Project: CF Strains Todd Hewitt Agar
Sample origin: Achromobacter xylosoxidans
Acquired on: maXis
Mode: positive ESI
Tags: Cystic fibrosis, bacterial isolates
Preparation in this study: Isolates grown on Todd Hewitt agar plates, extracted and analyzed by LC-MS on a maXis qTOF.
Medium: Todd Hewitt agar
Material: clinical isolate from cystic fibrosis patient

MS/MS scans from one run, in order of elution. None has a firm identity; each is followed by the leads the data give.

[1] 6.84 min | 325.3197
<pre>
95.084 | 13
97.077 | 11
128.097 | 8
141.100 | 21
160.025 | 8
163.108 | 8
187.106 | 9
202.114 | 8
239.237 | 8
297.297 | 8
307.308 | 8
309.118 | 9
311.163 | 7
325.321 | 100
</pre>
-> Mass differences fit H2O to 307.308. No confident formula. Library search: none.

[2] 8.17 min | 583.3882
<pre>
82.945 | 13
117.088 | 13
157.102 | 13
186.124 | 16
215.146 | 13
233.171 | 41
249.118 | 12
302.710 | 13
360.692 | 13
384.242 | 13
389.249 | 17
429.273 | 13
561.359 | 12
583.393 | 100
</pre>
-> By mass alone: 157.102 C12H13+. No confident formula. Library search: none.

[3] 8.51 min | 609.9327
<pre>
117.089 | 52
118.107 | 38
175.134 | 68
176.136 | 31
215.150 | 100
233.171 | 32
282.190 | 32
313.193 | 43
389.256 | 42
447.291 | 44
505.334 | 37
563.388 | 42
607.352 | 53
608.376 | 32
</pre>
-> No confident formula. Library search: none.

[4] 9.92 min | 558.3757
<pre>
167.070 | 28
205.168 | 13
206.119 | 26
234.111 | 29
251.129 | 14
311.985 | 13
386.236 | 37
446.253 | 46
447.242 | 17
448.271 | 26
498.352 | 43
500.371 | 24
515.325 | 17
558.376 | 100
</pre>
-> Mass differences fit C2H4O2 to 498.352. No confident formula. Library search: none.

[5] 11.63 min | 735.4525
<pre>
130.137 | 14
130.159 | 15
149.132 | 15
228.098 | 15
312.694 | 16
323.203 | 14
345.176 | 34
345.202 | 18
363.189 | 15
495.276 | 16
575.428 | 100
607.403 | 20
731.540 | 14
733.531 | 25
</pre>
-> By mass alone: 149.132 C11H17+, 130.159 C8H20N+. No confident formula. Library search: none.

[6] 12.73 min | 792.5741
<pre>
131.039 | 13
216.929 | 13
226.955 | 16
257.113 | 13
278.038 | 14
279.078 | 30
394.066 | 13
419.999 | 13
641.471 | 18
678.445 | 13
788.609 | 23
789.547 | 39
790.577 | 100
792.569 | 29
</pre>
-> Ion formula probably C42H83NO10P+.

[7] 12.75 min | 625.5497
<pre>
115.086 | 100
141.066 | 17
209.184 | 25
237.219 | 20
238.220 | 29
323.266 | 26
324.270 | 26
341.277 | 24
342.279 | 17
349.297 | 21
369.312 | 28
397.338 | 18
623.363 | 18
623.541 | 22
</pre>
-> Ion formula probably C37H73N2O5+.
Ranked candidates for C37H72N2O5 [M+H]+: CCCCCCCCCCCCCCCC(=O)OC(CCCCCCCC)CCCCCCC(=O)NC(CCCN)C(=O)O: 18% | CCCCCCCCCCCCCCCCCC(=O)OC(CCCCCC)CCCCCCC(=O)NC(CCCN)C(=O)O: 14% | CCCCCCCCCCCCCC(=O)OC(CCCCCCCCC)CCCCCCCC(=O)NC(CCCN)C(=O)O: 4% | CCCCCCCCCCCCCCCC(=O)OC(CCCCCCCCCCCCC)CC(=O)NC(CCCN)C(=O)O: 4% | something else: 60%
Annotated peaks: 115.086 C5H11N2O+ | 141.066 C6H9N2O2+ | 237.219 C16H29O+ | 323.266 C19H35N2O2+ | 341.277 C19H37N2O3+ | 342.279 C23H36NO+ | 369.312 C21H41N2O3+ | 397.338 C23H45N2O3+
